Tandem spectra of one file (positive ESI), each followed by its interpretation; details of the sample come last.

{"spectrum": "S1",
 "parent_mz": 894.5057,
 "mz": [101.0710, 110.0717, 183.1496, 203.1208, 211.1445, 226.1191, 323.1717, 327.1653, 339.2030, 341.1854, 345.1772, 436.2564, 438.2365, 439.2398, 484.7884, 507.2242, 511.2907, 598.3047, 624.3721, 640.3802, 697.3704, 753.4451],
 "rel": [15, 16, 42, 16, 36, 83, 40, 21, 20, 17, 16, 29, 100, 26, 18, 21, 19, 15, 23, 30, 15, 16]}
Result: Low-mass fragments fit 101.0710 C4H9N2O+. Observed at 290 s.

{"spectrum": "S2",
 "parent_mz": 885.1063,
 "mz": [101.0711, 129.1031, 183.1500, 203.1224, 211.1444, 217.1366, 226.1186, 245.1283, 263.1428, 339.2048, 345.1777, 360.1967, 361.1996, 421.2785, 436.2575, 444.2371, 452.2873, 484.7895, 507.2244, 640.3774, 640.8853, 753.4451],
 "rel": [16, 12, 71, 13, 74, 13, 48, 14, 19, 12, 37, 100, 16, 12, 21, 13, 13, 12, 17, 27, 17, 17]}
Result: Low-mass fragments fit 129.1031 C6H13N2O+, 101.0711 C4H9N2O+. Observed at 290 s.

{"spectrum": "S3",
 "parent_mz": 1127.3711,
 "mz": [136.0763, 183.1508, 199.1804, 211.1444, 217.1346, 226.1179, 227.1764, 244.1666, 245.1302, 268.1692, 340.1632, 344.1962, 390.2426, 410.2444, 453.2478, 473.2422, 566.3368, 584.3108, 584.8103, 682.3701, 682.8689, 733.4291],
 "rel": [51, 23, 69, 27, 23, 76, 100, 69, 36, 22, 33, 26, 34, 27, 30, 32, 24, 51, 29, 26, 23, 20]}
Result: Low-mass fragments fit 136.0763 C8H10NO+. Observed at 300 s.

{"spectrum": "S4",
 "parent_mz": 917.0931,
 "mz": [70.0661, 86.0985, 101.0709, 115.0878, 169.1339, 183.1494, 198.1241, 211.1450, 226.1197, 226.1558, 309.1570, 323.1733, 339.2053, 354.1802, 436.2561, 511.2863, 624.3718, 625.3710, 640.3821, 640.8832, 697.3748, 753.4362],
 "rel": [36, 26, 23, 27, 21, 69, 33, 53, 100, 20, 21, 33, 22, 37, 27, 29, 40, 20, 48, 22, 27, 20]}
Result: Low-mass fragments fit 115.0878 C5H11N2O+, 101.0709 C4H9N2O+, 70.0661 C4H8N+. Observed at 302 s.

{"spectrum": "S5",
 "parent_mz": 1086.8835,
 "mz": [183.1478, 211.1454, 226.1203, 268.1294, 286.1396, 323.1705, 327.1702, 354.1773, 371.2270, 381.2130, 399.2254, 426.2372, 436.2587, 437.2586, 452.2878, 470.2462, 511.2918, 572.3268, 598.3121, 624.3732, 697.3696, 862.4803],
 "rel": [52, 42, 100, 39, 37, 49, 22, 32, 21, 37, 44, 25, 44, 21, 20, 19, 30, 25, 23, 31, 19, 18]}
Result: Unknown. Observed at 308 s.

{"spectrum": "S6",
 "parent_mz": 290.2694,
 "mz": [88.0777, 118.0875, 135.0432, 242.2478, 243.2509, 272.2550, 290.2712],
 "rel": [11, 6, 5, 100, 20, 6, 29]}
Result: C16H36NO3+; most likely C16H35NO3 as [M+H]+. No structure assigned. Confidence 0.81. Observed at 309 s.
Peaks:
- 290.2712 C16H36NO3+ (precursor)
- 242.2478 C15H32NO+ loss of CH4O2
- 118.0875 C5H12NO2+
Structure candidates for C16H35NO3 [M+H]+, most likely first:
- N,N-bis(2-hydroxyethyl)dodecan-1-amine oxide, CCCCCCCCCCCC[N+]([O-])(CCO)CCO: 46%
- other: 54%

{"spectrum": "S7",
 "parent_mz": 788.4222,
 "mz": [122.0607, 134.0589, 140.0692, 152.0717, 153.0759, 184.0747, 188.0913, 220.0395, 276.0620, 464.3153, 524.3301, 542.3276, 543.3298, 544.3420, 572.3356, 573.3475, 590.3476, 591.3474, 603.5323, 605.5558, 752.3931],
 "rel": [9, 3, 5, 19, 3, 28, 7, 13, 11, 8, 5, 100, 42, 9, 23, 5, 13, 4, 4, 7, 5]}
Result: Low-mass fragments fit 152.0717 C8H10NO2+, 122.0607 C7H8NO+. Observed at 374 s.

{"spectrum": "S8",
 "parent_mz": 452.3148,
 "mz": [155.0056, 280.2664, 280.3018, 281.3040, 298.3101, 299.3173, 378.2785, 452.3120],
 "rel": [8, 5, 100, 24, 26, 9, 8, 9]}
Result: Tentatively the lipid LPE O-17:1 (C22H46NO6P, [M+H]+). Confidence 0.63. Observed at 401 s.
Peaks:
- 452.3120 C22H47NO6P+ (precursor)
- 378.2785 C19H41NO4P+ loss of C3H6O2
- 298.3101 C19H40NO+
- 280.3018 C19H38N+

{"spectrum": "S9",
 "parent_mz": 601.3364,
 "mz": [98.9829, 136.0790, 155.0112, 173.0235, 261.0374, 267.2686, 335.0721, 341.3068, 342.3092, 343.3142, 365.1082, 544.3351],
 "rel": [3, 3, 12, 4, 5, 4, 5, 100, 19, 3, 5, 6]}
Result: Probably LPI 18:0, C27H53O12P, as [M+H]+. Confidence 0.78. Observed at 403 s.
Peaks:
- 341.3068 C21H41O3+
- 335.0721 C9H20O11P+
- 261.0374 C6H14O9P+
- 155.0112 C3H8O5P+

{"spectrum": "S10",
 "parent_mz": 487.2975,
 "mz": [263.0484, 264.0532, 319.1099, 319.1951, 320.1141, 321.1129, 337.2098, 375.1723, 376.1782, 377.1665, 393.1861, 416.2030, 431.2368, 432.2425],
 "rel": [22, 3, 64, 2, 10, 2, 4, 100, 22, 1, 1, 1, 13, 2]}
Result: Tentatively CC(C)(C)c1cc2c(c(C(C)(C)C)c1)OP(=O)(O)Oc1c(cc(C(C)(C)C)cc1C(C)(C)C)C2 (C29H43O4P, [M+H]+). Confidence 0.58. Observed at 449 s.
Peaks:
- 431.2368 C25H36O4P+ loss of C4H8
- 375.1723 C21H28O4P+
- 319.1099 C17H20O4P+
Structure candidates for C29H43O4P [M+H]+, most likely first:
- CC(C)(C)c1cc2c(c(C(C)(C)C)c1)OP(=O)(O)Oc1c(cc(C(C)(C)C)cc1C(C)(C)C)C2: 58%
- other: 42%

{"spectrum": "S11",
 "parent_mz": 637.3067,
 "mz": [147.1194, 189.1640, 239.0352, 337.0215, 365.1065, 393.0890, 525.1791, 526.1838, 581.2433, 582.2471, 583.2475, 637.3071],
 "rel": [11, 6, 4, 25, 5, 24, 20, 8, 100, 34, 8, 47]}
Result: Ion formula probably C33H51O8P2+. Confidence 0.58. Observed at 486 s.
Peaks:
- 637.3071 C33H51O8P2+ (precursor)
- 581.2433 C29H43O8P2+ loss of C4H8
- 525.1791 C25H35O8P2+
- 393.0890 C15H23O8P2+
- 365.1065 C18H23O4P2+
- 189.1640 C14H21+
Structure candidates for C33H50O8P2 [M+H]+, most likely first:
- CC(C)(C)c1ccc(OP2(=O)OCC3(CO2)COP(=O)(Oc2ccc(C(C)(C)C)cc2C(C)(C)C)OC3)c(C(C)(C)C)c1: 47%
- other: 53%

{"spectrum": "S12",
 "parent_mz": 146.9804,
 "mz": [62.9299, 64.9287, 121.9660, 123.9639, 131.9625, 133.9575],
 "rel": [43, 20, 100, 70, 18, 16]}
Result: Likely inorganic or metal-containing ion. Confidence 0.80. Observed at 718 s.

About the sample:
Organism: Homo sapiens
Mass spectrometer: maXis
Preparation in this study: Milk extracted with ethanol; C18 reversed-phase UPLC on a Bruker maXis Impact, positive mode LC-MS/MS.
Study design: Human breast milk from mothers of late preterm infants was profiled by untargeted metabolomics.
Sample: material: breast milk; extract: ethanol; method: C18 RP-UPLC, positive mode, Bruker maXis Impact; clinical group: healthy
